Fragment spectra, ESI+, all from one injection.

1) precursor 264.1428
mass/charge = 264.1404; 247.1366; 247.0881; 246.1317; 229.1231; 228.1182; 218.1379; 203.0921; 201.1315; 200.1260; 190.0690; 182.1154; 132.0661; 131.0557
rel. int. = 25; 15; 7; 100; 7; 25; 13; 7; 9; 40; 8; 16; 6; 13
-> C11H22NO6+; most likely C11H21NO6 as [M+H]+. No structure assigned. Class: Carboxylic acids and derivatives. This scan alone may not settle the call. Confidence 0.92. Retention 1.0 min.
Chance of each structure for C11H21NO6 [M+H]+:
  CC(C)CC(NCC(=O)C(O)C(O)CO)C(=O)O, p=17%
  CC(C)CC(NCC1(O)OCC(O)C1O)C(=O)O (in silico), p=5%
  not listed, p=78%
Fragment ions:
  182.1154 = C10H16NO2+ loss of CH6O4
  190.0690 = C7H12NO5+ loss of C4H10O
  200.1260 = C10H18NO3+ loss of CH2O2 + H2O
  218.1379 = C10H20NO4+ loss of CH2O2
  246.1317 = C11H20NO5+ loss of H2O
  264.1404 = precursor

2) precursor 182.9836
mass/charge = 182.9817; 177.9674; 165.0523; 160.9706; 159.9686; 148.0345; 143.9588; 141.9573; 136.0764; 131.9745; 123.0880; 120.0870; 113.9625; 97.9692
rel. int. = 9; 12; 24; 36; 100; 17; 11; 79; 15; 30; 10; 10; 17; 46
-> Reads as inorganic or metal-containing ion. Confidence 0.80. Retention 1.0 min.

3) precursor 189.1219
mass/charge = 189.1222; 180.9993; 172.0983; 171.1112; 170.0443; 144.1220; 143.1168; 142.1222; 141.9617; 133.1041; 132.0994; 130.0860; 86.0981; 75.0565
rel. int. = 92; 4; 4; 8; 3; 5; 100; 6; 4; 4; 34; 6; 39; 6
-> Likely Gly-Leu, CC(C)CC(NC(=O)CN)C(=O)O or a close isomer (C8H16N2O3, [M+H]+). Class: Carboxylic acids and derivatives. This scan alone may not settle the call. Confidence 0.75. Retention 1.0 min.
Chance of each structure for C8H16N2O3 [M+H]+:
  Gly-Leu, CC(C)CC(NC(=O)CN)C(=O)O, p=75%
  Gly-Ile, CCC(C)C(NC(=O)CN)C(=O)O, p=3%
  not listed, p=22%
Fragment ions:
  130.0860 = C6H12NO2+ loss of C2H5NO
  143.1168 = C7H15N2O+ loss of CH2O2
  171.1112 = C8H15N2O2+ loss of H2O
  189.1222 = precursor

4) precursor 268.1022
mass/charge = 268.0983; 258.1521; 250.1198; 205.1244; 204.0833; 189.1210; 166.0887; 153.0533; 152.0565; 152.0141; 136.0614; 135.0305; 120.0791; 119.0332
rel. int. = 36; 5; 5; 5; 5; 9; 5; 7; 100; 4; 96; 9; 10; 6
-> Likely Adenosine, Nc1ncnc2c1ncn2C1OC(CO)C(O)C1O or a close isomer (C10H13N5O4, [M+H]+). Confidence 0.78. Retention 1.0 min.
Chance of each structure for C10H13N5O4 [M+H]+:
  Adenosine, Nc1ncnc2c1ncn2C1OC(CO)C(O)C1O, p=39%
  not listed, p=61%
Fragment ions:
  119.0332 = C4H7O4+
  120.0791 = C8H10N+
  136.0614 = C5H6N5+
  152.0565 = C5H6N5O+

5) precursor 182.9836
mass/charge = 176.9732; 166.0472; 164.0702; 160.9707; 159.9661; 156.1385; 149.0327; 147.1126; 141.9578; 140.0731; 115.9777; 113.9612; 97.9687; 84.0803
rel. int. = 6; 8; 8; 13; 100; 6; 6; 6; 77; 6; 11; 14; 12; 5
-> Reads as inorganic or metal-containing ion. Confidence 0.80. Retention 1.0 min.

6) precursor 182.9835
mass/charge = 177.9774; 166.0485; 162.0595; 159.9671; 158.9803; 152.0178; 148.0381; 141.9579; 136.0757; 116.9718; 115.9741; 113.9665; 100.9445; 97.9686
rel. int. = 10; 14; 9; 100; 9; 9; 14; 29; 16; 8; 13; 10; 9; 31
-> Reads as inorganic or metal-containing ion. Confidence 0.80. Retention 1.0 min.

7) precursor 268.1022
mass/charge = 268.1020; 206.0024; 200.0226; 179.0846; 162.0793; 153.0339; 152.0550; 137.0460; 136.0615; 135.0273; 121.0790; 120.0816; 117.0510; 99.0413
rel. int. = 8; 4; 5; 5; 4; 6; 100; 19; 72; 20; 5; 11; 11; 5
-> Likely Adenosine, Nc1ncnc2c1ncn2C1OC(CO)C(O)C1O or a close isomer (C10H13N5O4, [M+H]+). Confidence 0.77. Retention 1.0 min.
Chance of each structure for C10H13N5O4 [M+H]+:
  Adenosine, Nc1ncnc2c1ncn2C1OC(CO)C(O)C1O, p=38%
  not listed, p=62%
Fragment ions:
  136.0615 = C5H6N5+
  137.0460 = C5H5N4O+
  152.0550 = C5H6N5O+
  268.1020 = precursor

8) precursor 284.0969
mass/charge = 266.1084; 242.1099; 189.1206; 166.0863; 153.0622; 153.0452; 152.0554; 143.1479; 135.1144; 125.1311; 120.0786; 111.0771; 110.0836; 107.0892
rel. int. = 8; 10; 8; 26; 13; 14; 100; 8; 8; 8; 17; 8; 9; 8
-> Ion formula probably C10H14N5O5+. Confidence 0.68. Retention 1.0 min.
Chance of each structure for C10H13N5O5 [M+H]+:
  Guanosine, Nc1nc2c(ncn2C2OC(CO)C(O)C2O)c(=O)[nH]1, p=22%
  not listed, p=78%
Fragment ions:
  152.0554 = C5H6N5O+

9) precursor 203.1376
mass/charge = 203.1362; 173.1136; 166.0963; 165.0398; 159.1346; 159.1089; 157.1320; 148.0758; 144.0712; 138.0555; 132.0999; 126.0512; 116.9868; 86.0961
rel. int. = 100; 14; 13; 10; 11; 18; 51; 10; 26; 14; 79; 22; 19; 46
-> Losses from the precursor: CH2O2 to 157.1320. Small ions: 86.0961 C5H12N+. Retention 1.1 min.

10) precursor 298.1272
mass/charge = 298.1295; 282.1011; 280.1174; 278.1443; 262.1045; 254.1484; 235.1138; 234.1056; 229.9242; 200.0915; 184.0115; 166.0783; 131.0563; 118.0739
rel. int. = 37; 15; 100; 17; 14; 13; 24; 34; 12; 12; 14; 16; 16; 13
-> Ion formula probably C14H20NO6+. Some main peaks are unassigned, so the spectrum may be mixed. Retention 1.1 min.

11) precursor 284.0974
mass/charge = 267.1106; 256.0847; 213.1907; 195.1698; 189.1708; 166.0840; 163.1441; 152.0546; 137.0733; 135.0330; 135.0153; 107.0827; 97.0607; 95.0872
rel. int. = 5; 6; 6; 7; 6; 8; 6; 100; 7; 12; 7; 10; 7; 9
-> Ion formula probably C10H14N5O5+. Confidence 0.59. Retention 1.1 min.
Fragment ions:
  152.0546 = C4H10NO5+

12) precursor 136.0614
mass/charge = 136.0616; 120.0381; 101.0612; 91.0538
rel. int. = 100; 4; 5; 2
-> Ion formula probably C5H6N5+. Retention 1.1 min.

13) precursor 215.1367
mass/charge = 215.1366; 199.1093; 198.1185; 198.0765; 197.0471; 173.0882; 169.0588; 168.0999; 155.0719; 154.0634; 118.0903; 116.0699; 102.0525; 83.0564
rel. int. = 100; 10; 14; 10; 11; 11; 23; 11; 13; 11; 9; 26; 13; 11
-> Ion formula probably C10H19N2O3+. This scan alone may not settle the call. Retention 1.1 min.

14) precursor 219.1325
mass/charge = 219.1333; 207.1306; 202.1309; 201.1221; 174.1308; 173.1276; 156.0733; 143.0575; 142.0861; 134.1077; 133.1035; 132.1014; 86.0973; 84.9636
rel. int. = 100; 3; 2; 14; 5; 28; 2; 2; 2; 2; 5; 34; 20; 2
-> [M+H]+ of C9H18N2O4; a weak lead is Serylleucine, CC(C)CC(NC(=O)C(N)CO)C(=O)O or something close to it. Confidence 0.67. Retention 1.2 min.
Chance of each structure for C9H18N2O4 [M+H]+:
  Serylleucine, CC(C)CC(NC(=O)C(N)CO)C(=O)O, p=67%
  Ser-Ile, CCC(C)C(NC(=O)C(N)CO)C(=O)O, p=5%
  not listed, p=28%
Fragment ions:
  132.1014 = C6H14NO2+ loss of C3H5NO2
  142.0861 = C7H12NO2+ loss of C2H7NO2
  173.1276 = C8H17N2O2+ loss of CH2O2
  201.1221 = C9H17N2O3+ loss of H2O
  219.1333 = precursor

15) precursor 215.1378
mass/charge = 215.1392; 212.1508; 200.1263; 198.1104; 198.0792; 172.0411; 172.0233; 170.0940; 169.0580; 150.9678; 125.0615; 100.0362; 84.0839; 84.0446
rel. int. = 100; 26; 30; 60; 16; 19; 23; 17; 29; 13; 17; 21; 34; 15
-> C10H19N2O3+; most likely C10H18N2O3 as [M+H]+. No structure assigned. Retention 1.2 min.

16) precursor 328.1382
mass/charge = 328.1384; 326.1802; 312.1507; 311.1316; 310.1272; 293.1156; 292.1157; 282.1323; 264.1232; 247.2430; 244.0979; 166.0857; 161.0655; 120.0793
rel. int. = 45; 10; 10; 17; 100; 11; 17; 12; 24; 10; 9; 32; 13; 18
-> C15H22NO7+; most likely C15H21NO7 as [M+H]+. No structure assigned. Confidence 0.85. Retention 1.3 min.
Chance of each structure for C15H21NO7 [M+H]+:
  O=CC(NC(Cc1ccccc1)C(=O)O)C(O)C(O)C(O)CO, p=15%
  not listed, p=85%
Fragment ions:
  120.0793 = C8H10N+
  166.0857 = C9H12NO2+
  264.1232 = C14H18NO4+ loss of CH2O2 + H2O
  282.1323 = C14H20NO5+ loss of CH2O2
  292.1157 = C15H18NO5+ loss of 2 H2O
  310.1272 = C15H20NO6+ loss of H2O
  328.1384 = precursor

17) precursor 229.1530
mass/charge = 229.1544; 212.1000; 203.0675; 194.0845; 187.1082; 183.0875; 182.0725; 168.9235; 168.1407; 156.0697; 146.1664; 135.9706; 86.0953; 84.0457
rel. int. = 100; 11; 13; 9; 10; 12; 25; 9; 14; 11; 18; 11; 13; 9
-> Small ions: 86.0953 C5H12N+. Retention 1.3 min.

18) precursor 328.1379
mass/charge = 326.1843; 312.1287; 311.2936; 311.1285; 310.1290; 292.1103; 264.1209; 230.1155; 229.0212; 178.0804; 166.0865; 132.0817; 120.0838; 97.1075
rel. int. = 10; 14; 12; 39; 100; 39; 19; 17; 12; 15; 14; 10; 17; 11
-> C15H22NO7+; most likely C15H21NO7 as [M+H]+. No structure assigned. Retention 1.3 min.

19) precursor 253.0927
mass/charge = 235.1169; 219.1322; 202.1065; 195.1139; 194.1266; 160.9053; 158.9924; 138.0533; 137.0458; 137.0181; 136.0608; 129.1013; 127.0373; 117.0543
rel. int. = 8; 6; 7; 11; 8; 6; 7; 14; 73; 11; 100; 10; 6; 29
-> Ion formula probably C10H13N4O4+. Confidence 0.68. Retention 1.4 min.
Chance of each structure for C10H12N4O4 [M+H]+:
  Deoxyinosine, O=c1[nH]cnc2c1ncn2C1CC(O)C(CO)O1, p=19%
  O=c1[nH]cnc2c1ncn2C1OC(CO)CC1O, p=4%
  not listed, p=77%
Fragment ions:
  117.0543 = C5H9O3+
  136.0608 = C4H10NO4+
  137.0458 = C5H5N4O+

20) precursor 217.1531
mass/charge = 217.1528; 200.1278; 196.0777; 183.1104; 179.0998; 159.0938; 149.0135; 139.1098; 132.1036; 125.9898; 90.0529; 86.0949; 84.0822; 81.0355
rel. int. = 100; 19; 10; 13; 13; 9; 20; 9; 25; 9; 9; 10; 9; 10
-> Ion formula C10H21N2O3+; adduct and structure open. This scan alone may not settle the call. Retention 1.4 min.

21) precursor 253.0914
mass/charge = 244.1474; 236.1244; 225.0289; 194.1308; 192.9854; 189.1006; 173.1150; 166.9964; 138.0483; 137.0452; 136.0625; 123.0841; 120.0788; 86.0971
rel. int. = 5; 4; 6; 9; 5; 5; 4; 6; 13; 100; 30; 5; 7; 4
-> C10H13N4O4+; most likely C10H12N4O4 as [M+H]+. No structure assigned. This scan alone may not settle the call. Confidence 0.93. Retention 1.4 min.
Chance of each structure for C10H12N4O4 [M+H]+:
  Deoxyinosine, O=c1[nH]cnc2c1ncn2C1CC(O)C(CO)O1, p=14%
  not listed, p=86%
Fragment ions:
  136.0625 = C7H8N2O+•
  137.0452 = C5H5N4O+

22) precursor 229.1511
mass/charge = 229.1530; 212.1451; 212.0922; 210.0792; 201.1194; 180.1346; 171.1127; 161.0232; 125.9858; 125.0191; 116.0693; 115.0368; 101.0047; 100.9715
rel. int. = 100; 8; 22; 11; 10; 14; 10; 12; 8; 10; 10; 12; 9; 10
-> Losses from the precursor: C2H4 to 201.1194. Retention 1.4 min.

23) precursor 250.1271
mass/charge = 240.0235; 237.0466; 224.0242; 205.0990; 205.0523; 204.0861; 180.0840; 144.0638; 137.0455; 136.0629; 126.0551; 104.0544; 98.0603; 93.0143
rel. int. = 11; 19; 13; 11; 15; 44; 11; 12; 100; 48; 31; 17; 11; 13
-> Tentatively CCOC1OC(CO)C(O)C(O)C1NC(C)=O (C10H19NO6, [M+H]+). This scan alone may not settle the call. Confidence 0.56. Retention 1.4 min.
Chance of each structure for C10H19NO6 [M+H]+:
  CCOC1OC(CO)C(O)C(O)C1NC(C)=O, p=56%
  not listed, p=44%
Fragment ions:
  98.0603 = C5H8NO+
  126.0551 = C6H8NO2+
  137.0455 = C7H7NO2+•
  144.0638 = C6H10NO3+
  204.0861 = C8H14NO5+ loss of C2H6O

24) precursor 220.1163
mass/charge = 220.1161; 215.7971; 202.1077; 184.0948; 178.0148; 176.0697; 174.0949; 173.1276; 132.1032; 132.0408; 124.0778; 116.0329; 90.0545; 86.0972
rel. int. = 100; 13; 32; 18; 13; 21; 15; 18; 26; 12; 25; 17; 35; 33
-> Ion formula C9H18NO5+; adduct and structure open. Retention 1.4 min.

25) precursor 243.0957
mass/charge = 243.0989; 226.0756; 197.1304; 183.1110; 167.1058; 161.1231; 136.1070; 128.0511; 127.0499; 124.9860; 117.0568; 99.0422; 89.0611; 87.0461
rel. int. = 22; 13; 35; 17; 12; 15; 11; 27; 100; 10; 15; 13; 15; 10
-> C10H15N2O5+; most likely C10H14N2O5 as [M+H]+. No structure assigned. Retention 1.4 min.

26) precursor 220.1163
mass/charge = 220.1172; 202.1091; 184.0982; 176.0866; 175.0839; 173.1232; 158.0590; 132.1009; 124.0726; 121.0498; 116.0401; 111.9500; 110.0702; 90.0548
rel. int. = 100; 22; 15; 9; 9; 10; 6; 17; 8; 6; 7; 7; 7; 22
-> Tentatively pantothenic acid, CC(C)(CO)C(O)C(=O)NCCC(=O)O (C9H17NO5, [M+H]+). Retention 1.4 min.

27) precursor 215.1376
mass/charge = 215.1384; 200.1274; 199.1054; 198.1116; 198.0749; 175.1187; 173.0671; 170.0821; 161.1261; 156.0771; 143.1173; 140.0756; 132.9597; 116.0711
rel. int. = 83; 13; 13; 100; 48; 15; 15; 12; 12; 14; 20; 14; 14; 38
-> C10H19N2O3+; most likely C10H18N2O3 as [M+H]+. No structure assigned. Confidence 0.82. Retention 1.4 min.
Fragment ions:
  116.0711 = C5H10NO2+ loss of C5H9NO
  143.1173 = C7H15N2O+ loss of C3H4O2
  198.1116 = C10H16NO3+ loss of NH3
  199.1054 = C9H15N2O3+ loss of CH4
  215.1384 = precursor

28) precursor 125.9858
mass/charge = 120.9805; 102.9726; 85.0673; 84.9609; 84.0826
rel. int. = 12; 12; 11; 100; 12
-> Reads as inorganic or metal-containing ion. Confidence 0.80. Retention 1.4 min.

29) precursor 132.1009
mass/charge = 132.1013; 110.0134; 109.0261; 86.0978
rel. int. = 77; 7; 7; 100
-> Ion formula C6H14NO2+; adduct and structure open. This scan alone may not settle the call. Retention 1.4 min.

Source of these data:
Species: Mus musculus
MS platform: maXis
Preparation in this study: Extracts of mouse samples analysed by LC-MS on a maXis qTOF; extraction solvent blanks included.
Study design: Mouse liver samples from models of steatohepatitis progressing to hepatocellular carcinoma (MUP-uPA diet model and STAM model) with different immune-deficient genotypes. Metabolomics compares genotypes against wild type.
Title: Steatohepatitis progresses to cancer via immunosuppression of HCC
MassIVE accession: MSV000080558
